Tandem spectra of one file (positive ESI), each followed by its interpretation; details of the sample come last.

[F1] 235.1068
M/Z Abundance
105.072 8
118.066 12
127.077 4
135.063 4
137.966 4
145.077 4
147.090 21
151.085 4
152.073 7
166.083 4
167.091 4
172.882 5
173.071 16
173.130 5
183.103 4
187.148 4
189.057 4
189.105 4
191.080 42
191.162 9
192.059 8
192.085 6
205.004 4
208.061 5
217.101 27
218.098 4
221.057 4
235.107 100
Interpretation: Fragment formulas: 191.080 C10H11N2O2+, 173.071 C10H9N2O+, 151.085 C8H11N2O+, 147.090 C9H11N2+. C12H15N2O3+; most likely C12H14N2O3 as [M+H]+. No structure assigned. tR 180 s.

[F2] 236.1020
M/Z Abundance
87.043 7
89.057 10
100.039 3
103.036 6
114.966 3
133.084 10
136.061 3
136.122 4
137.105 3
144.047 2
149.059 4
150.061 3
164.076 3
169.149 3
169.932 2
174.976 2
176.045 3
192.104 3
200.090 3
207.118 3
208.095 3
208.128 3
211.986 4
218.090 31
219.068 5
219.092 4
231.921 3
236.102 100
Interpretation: Neutral losses: H2O to 218.090. Fragment formulas: 218.090 C11H12N3O2+, 149.059 C9H9O2+, 87.043 C4H7O2+. Ion formula probably C11H14N3O3+. Confidence 0.59. tR 136 s.

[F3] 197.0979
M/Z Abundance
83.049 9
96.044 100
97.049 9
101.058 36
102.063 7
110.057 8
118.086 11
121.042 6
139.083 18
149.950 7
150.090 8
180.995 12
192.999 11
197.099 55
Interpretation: By mass alone: 83.049 C5H7O+. No confident formula. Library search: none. tR 56 s.

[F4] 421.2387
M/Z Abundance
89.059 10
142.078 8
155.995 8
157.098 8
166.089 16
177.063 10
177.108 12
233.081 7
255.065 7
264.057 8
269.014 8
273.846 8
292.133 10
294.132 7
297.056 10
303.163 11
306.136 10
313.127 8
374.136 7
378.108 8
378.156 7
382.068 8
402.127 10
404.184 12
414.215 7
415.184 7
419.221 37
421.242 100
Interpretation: By mass alone: 89.059 C4H9O2+. Possible markers: 89.059 (polyethylene glycol unit). No confident formula. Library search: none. tR 187 s.

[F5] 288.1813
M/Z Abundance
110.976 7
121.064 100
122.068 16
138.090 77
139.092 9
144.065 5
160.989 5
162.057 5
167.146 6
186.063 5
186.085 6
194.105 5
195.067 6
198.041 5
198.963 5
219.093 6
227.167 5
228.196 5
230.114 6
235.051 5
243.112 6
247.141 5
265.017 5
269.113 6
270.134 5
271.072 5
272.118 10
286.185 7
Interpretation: Candidate ion formulas, none certain: C14H26NO5+ (40% of fragment height). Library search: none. tR 42 s.

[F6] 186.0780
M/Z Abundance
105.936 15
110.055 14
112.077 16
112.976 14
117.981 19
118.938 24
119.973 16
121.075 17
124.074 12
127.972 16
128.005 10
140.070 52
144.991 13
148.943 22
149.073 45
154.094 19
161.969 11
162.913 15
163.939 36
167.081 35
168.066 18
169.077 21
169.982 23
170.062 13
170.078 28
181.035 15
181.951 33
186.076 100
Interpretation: Neutral losses: H2O to 168.066, C2H2O3 to 112.077. No confident formula. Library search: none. tR 41 s.

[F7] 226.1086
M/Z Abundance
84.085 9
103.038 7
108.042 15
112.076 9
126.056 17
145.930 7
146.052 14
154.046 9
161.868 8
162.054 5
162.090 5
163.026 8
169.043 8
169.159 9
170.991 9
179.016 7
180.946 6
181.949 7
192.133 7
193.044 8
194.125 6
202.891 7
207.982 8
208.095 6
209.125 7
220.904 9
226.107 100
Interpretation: Ion formula probably C11H16NO4+. A better scan would help confirm this. tR 55 s.

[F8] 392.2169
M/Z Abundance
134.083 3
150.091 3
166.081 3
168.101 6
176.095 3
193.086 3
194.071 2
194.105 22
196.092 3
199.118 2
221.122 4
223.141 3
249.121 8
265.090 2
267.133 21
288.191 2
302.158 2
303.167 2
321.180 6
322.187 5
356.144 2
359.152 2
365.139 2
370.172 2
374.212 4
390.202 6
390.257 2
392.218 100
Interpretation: By mass alone: 150.091 C9H12NO+. Candidate ion formulas, none certain: C20H30N3O5+ (80% of fragment height). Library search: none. tR 194 s.

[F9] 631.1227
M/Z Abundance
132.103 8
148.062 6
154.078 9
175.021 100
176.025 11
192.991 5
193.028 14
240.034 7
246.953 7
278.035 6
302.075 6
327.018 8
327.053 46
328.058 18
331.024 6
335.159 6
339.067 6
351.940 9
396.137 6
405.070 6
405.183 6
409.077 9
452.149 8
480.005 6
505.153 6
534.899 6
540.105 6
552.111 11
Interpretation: Fragment formulas: 409.077 C18H17O11+, 246.953 CH4NaO13+. Ion formula probably C27H28NaO16+. Confidence 0.57. tR 33 s.

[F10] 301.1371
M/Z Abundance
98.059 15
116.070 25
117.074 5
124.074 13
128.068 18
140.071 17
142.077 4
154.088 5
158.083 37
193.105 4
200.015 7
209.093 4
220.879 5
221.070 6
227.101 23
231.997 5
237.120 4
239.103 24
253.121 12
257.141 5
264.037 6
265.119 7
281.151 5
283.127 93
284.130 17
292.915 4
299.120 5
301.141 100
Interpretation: Neutral losses: C8H13NO5 to 98.059. Candidate ion formulas, none certain: C13H21N2O6+ (52% of fragment height). Top candidate: [M+H]+ of C13H20N2O6. If C13H21N2O6+: assigned ions: 283.127 C13H19N2O5+, 227.101 C10H15N2O4+, 116.070 C5H10NO2+. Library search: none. tR 104 s.

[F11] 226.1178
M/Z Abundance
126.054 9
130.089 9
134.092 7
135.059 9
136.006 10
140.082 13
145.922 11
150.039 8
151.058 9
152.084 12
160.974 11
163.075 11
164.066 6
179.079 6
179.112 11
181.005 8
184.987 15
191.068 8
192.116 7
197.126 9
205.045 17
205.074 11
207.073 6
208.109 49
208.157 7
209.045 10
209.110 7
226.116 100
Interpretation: Ion formula probably C10H16N3O3+. The call may need more than this one scan. tR 140 s.

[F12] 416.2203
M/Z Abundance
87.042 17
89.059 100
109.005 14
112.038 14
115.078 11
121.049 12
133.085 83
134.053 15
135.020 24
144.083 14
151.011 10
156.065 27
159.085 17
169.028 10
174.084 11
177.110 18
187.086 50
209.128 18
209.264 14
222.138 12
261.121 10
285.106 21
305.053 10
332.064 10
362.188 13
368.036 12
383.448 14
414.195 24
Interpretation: Neutral losses: 3 H2O to 362.188. By mass alone: 156.065 C7H10NO3+, 112.038 C5H6NO2+, 89.059 C4H9O2+. Possible markers: 89.059 (polyethylene glycol unit). No confident formula. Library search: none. tR 181 s.

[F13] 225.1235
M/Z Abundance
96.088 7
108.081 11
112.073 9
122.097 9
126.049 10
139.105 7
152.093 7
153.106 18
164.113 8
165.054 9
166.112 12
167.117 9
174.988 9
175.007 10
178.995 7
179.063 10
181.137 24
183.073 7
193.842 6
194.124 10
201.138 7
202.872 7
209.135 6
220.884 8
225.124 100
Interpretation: By mass alone: 122.097 C8H12N+, 108.081 C7H10N+. No confident formula. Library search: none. tR 186 s.

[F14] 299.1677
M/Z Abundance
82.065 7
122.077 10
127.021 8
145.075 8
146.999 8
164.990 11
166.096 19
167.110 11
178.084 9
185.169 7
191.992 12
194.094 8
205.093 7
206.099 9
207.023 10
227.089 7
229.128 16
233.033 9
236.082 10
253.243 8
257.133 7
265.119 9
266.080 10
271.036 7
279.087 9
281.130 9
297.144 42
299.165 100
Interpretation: By mass alone: 166.096 C8H12N3O+, 82.065 C5H8N+. No confident formula. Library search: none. tR 124 s.

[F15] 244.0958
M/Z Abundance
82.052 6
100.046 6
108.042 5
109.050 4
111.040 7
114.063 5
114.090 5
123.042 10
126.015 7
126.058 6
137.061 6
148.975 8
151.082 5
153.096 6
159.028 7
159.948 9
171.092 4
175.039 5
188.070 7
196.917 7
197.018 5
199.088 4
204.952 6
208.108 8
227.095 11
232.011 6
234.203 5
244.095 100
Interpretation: Ion formula probably C12H15NNaO3+. A better scan would help confirm this. tR 120 s.

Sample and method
Organism: Homo sapiens
Mass spectrometer: maXis impact HD
Sample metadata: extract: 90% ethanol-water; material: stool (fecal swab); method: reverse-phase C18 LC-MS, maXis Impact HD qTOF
Study: American Gut Phase 1 - Metabolomics
Repository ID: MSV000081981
